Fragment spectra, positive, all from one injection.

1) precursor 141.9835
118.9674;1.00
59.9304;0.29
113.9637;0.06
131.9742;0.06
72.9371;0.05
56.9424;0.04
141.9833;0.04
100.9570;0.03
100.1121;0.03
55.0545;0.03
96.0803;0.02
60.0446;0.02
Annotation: Reads as inorganic or metal-containing ion. (p = 0.80). Eluted at 7.9 min.

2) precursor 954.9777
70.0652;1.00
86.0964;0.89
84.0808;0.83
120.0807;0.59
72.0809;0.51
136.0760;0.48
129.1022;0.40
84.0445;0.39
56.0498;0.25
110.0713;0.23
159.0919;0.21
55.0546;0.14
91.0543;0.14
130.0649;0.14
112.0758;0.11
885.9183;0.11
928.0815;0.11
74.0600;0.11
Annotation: Low-mass fragments fit 159.0919 C10H11N2+, 136.0760 C8H10NO+, 130.0649 C9H8N+, 129.1022 C6H13N2O+, 120.0807 C8H10N+, 112.0758 C6H10NO+, 110.0713 C5H8N3+, 91.0543 C7H7+, 86.0964 C5H12N+, 84.0808 C5H10N+, 84.0445 C4H6NO+, 74.0600 C3H8NO+, 72.0809 C4H10N+, 70.0652 C4H8N+, 56.0498 C3H6N+, 55.0546 C4H7+. No confident formula. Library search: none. Eluted at 5.1 min.

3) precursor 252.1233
196.0605;1.00 C9H10NO4+ (loss of C4H8)
252.1238;0.86 precursor
224.0925;0.52 C11H14NO4+ (loss of C2H4)
178.0508;0.08 C9H8NO3+ (loss of C4H10O)
150.0550;0.07 C8H8NO2+
211.1444;0.07
56.9810;0.05
Annotation: [M+H]+ of C13H17NO4, probably CCOC(=O)c1cc(C(=O)OCC)c(C)nc1C. Class: Pyridines and derivatives. (p = 0.73). Eluted at 6.5 min.
Chance of each structure for C13H17NO4 [M+H]+: 73% CCOC(=O)c1cc(C(=O)OCC)c(C)nc1C; 8% diethyl 2-ethylpyridine-3,5-dicarboxylate, CCOC(=O)c1cnc(CC)c(C(=O)OCC)c1; 19% other

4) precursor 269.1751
195.1382;1.00 C12H19O2+ (loss of C3H6O2)
269.1740;0.29 precursor
109.1014;0.27 C8H13+
57.0701;0.17 C4H9+
149.1326;0.14 C11H17+
151.1487;0.12 C11H19+
135.0807;0.11 C9H11O+
139.0755;0.11 C8H11O2+
193.1586;0.10 C13H21O+ (loss of C2H4O3)
95.0857;0.10 C7H11+
137.0965;0.10 C9H13O+
251.2008;0.08
83.0855;0.08 C6H11+
125.0961;0.07 C8H13O+
107.0859;0.07 C8H11+
73.0650;0.07 C4H9O+
111.0804;0.06 C7H11O+
121.1010;0.06 C9H13+
Annotation: Ion C15H25O4+, likely [M+H]+ of C15H24O4; structure open. (p = 0.89). Eluted at 6.8 min.

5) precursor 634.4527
634.4508;1.00 precursor
89.0597;0.39 C4H9O2+
71.0854;0.17 C5H11+
617.4307;0.13
133.0858;0.11 C6H13O3+
85.1013;0.09 C6H13+
247.2052;0.09 C17H27O+
121.0650;0.09 C8H9O+
57.0701;0.07 C4H9+
87.0443;0.04 C4H7O2+
181.8813;0.04
217.1959;0.04 C16H25+
128.1354;0.03
79.9646;0.03
Annotation: Tentatively Nonoxynol-9, CCCCCCCCCc1ccc(OCCOCCOCCOCCOCCOCCOCCOCCOCCO)cc1 (C33H60O10, [M+NH4]+). (p = 0.51). Eluted at 8.0 min.
Chance of each structure for C33H60O10 [M+NH4]+: 51% Nonoxynol-9, CCCCCCCCCc1ccc(OCCOCCOCCOCCOCCOCCOCCOCCOCCO)cc1; 8% CCCCCCC(C)(C)c1ccc(OCCOCCOCCOCCOCCOCCOCCOCCOCCO)cc1; 6% CCC(C)CC(C)(CC)c1ccc(OCCOCCOCCOCCOCCOCCOCCOCCOCCO)cc1; 6% CCC(C)CCC(CC)c1ccc(OCCOCCOCCOCCOCCOCCOCCOCCOCCO)cc1; 29% other

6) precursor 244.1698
244.1695;1.00 precursor
226.1799;0.11
159.0679;0.11 C10H9NO+•
97.1015;0.06 C7H13+
81.0697;0.05 C6H9+
124.9526;0.05
64.0094;0.05
Annotation: Best ion formula, uncertain: C16H22NO+. (p = 0.80). Eluted at 5.9 min.
Chance of each structure: 16% HHQ, CCCCCCCc1cc(=O)c2ccccc2[nH]1 as [M+H]+; 5% Bufuralol, CCc1cccc2cc(C(O)CNC(C)(C)C)oc12 as [M+H-H2O]+; 79% other

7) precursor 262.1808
262.1803;1.00 precursor
220.2063;0.37
58.0654;0.35 C3H8N+
57.0702;0.11 C4H9+
189.0907;0.06 C12H13O2+ (loss of C4H11N)
168.1750;0.06
245.1552;0.03
161.0961;0.03 C11H13O+
66.9510;0.03
Annotation: Best ion formula, uncertain: C16H24NO2+. (p = 0.84). Eluted at 8.7 min.
Chance of each structure for C16H25NO3 [M+H-H2O]+: 29% Axomadol, COc1cccc(C2(O)CC(O)CCC2CN(C)C)c1; 71% other

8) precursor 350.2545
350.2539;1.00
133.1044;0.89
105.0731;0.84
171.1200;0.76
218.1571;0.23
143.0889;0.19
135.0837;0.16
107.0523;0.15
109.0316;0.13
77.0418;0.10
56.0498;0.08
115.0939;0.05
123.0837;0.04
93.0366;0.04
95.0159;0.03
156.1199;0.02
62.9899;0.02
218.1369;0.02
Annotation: Low-mass fragments fit 56.0498 C3H6N+. Tentative formulas, best first: C18H40NOS2+ (score 0.14, explains 76%). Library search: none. Eluted at 6.8 min.

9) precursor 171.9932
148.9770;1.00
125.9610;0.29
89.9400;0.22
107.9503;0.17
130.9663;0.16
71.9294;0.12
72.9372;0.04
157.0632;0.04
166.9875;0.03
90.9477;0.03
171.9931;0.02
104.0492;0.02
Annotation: Reads as inorganic or metal-containing ion. (p = 0.80). Eluted at 5.1 min.

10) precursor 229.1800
95.0855;1.00 C7H11+
96.0889;0.74
176.1516;0.68
81.0699;0.59 C6H9+
67.0543;0.53 C5H7+
110.1045;0.45
109.1012;0.44 C8H13+
83.0855;0.41 C6H11+
82.0732;0.37
55.0545;0.37 C4H7+
194.1624;0.32
69.0699;0.28 C5H9+
84.0888;0.26
68.0577;0.24
97.1012;0.23 C7H13+
98.1045;0.18
134.1045;0.18
56.0579;0.15
Annotation: Ion C13H25O3+, likely [M+H]+ of C13H24O3; structure open. (p = 0.78). Eluted at 5.9 min.

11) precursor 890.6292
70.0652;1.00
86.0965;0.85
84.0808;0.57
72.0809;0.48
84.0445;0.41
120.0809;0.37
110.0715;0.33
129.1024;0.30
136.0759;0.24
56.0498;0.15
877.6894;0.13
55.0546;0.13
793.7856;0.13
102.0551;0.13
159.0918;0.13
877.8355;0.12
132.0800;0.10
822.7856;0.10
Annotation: Low-mass fragments fit 159.0918 C10H11N2+, 136.0759 C8H10NO+, 129.1024 C6H13N2O+, 120.0809 C8H10N+, 110.0715 C5H8N3+, 102.0551 C4H8NO2+, 86.0965 C5H12N+, 84.0808 C5H10N+, 84.0445 C4H6NO+, 72.0809 C4H10N+, 70.0652 C4H8N+, 56.0498 C3H6N+, 55.0546 C4H7+. No confident formula. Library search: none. Eluted at 5.1 min.

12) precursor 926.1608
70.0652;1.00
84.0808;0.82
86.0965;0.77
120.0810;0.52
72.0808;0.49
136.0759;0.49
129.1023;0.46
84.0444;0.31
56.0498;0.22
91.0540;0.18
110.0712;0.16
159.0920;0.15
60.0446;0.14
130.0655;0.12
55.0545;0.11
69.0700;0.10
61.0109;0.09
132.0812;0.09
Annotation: Low-mass fragments fit 159.0920 C10H11N2+, 136.0759 C8H10NO+, 132.0812 C9H10N+, 130.0655 C9H8N+, 129.1023 C6H13N2O+, 120.0810 C8H10N+, 110.0712 C5H8N3+, 91.0540 C7H7+, 86.0965 C5H12N+, 84.0808 C5H10N+, 84.0444 C4H6NO+, 72.0808 C4H10N+, 70.0652 C4H8N+, 69.0700 C5H9+, 60.0446 C2H6NO+, 56.0498 C3H6N+, 55.0545 C4H7+. No confident formula. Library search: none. Eluted at 5.0 min.

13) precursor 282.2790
282.2783;1.00 precursor
69.0700;0.25 C5H9+
83.0854;0.19 C6H11+
97.1009;0.17 C7H13+
265.2518;0.16 C18H33O+ (loss of NH3)
259.8930;0.15
57.0700;0.13 C4H9+
121.1012;0.11 C9H13+
55.0545;0.11 C4H7+
107.0857;0.09 C8H11+
111.1168;0.09 C8H15+
240.2667;0.09
95.0856;0.09 C7H11+
71.0854;0.09 C5H11+
231.8985;0.09
86.0602;0.08 C4H8NO+
123.1593;0.08
165.1644;0.07 C12H21+
Annotation: A weak lead: FA 18:1 amide, C18H35NO, [M+H]+. (p = 0.59). Eluted at 8.6 min.

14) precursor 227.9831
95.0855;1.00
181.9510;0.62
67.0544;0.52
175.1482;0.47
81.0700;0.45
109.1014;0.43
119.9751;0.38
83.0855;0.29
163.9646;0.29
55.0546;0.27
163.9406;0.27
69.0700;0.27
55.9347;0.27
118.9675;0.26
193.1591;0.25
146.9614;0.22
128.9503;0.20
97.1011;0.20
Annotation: No confident formula. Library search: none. Eluted at 6.1 min.

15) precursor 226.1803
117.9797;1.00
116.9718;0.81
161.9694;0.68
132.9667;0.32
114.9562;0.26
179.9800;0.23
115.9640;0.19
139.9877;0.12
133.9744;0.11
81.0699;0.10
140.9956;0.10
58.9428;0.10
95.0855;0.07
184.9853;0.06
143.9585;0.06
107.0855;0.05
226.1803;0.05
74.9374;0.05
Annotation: Best ion formula, uncertain: C13H24NO2+. The call may need more than this one scan. Some main peaks are unassigned, so the spectrum may be mixed. Eluted at 8.8 min.

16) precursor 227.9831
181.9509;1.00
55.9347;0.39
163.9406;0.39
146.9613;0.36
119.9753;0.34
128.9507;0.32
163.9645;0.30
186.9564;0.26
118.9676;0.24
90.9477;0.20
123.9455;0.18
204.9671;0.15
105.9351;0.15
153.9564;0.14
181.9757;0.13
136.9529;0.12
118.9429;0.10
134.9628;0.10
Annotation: Reads as inorganic or metal-containing ion. (p = 0.80). Eluted at 5.4 min.

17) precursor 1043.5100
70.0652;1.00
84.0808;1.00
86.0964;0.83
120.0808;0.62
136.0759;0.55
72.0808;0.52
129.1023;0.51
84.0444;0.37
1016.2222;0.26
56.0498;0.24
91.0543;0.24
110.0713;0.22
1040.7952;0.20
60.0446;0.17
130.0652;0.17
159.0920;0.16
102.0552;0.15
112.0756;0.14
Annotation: Low-mass fragments fit 159.0920 C10H11N2+, 136.0759 C8H10NO+, 130.0652 C9H8N+, 129.1023 C6H13N2O+, 120.0808 C8H10N+, 112.0756 C6H10NO+, 110.0713 C5H8N3+, 102.0552 C4H8NO2+, 91.0543 C7H7+, 86.0964 C5H12N+, 84.0808 C5H10N+, 84.0444 C4H6NO+, 72.0808 C4H10N+, 70.0652 C4H8N+, 60.0446 C2H6NO+, 56.0498 C3H6N+. No confident formula. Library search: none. Eluted at 5.0 min.

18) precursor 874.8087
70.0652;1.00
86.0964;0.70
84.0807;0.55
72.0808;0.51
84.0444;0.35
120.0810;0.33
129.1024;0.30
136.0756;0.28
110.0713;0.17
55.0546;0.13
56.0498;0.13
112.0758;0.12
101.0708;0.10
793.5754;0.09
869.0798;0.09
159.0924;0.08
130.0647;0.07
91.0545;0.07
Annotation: Low-mass fragments fit 136.0756 C8H10NO+, 130.0647 C9H8N+, 129.1024 C6H13N2O+, 120.0810 C8H10N+, 112.0758 C6H10NO+, 110.0713 C5H8N3+, 101.0708 C4H9N2O+, 91.0545 C7H7+, 86.0964 C5H12N+, 84.0807 C5H10N+, 84.0444 C4H6NO+, 72.0808 C4H10N+, 70.0652 C4H8N+, 56.0498 C3H6N+, 55.0546 C4H7+. No confident formula. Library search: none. Eluted at 5.0 min.

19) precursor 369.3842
369.3845;1.00 precursor
324.3258;0.94 C21H42NO+ (loss of C2H7N)
57.0701;0.11 C4H9+
106.0986;0.06
159.8353;0.05
77.0670;0.05
Annotation: Ion C23H49N2O+, likely [M+H]+ of C23H48N2O; structure open. (p = 0.78). Eluted at 7.6 min.
Chance of each structure for C23H48N2O [M+H]+: 37% Stearamidopropyl dimethylamine, CCCCCCCCCCCCCCCCCC(=O)NCCCN(C)C; 18% N-[3-(dimethylamino)propyl]-16-methylheptadecanamide, CC(C)CCCCCCCCCCCCCCC(=O)NCCCN(C)C; 9% N-[1-(dimethylamino)propan-2-yl]octadecanamide, CCCCCCCCCCCCCCCCCC(=O)NC(C)CN(C)C; 36% other

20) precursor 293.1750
293.1745;1.00 precursor
237.1122;0.44 C13H17O4+ (loss of C4H8)
57.0702;0.18 C4H9+
209.1175;0.11 C12H17O3+ (loss of C5H8O)
191.1062;0.09 C12H15O2+
181.0496;0.07 C9H9O4+
219.0830;0.06
163.1128;0.06
149.0242;0.05 C8H5O3+
153.0540;0.05 C8H9O3+
66.0245;0.05
Annotation: Best ion formula, uncertain: C17H25O4+. The call may need more than this one scan. (p = 0.73). Eluted at 7.5 min.

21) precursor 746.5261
227.2005;1.00 C14H27O2+
746.5259;0.79 precursor
89.0597;0.17 C4H9O2+
57.0703;0.08 C4H9+
304.6808;0.08
460.7693;0.08
640.4983;0.07 C33H70NO10+
102.0068;0.06
51.9999;0.06
Annotation: Best ion formula, uncertain: C36H76NO14+. (p = 0.68). Eluted at 7.9 min.
Chance of each structure for C36H72O14 [M+NH4]+: 12% CCCCCCCCCCCC(=O)OCCOCCOCCOCCOCCOCCOCCOCCOCCOCCOCCOCCO; 88% other

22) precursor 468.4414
468.4410;1.00 precursor
311.2943;0.27 C20H39O2+
368.3516;0.27 C23H46NO2+
102.0914;0.19 C5H12NO+
62.0602;0.15 C2H8NO+
57.0701;0.13 C4H9+
85.0645;0.06 C5H9O+
81.0700;0.05 C6H9+
123.1165;0.05 C9H15+
84.0805;0.04 C5H10N+
71.0856;0.04 C5H11+
89.0596;0.03
67.0541;0.03 C5H7+
397.9969;0.03
328.3201;0.03 C20H42NO2+
85.1012;0.03 C6H13+
83.0851;0.03 C6H11+
459.4988;0.03
Annotation: Likely CCCCCCCCCCCCCCCCCC(=O)OCCN1C(C)(C)CC(O)CC1(C)C or a close isomer (C29H57NO3, [M+H]+). Class: Fatty Acyls. (p = 0.70). Eluted at 7.9 min.
Chance of each structure for C29H57NO3 [M+H]+: 70% CCCCCCCCCCCCCCCCCC(=O)OCCN1C(C)(C)CC(O)CC1(C)C; 30% other

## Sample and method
Instrument: Q Exactive
Run details: run type: blank
Project: P aeruginosa specialized metabolome
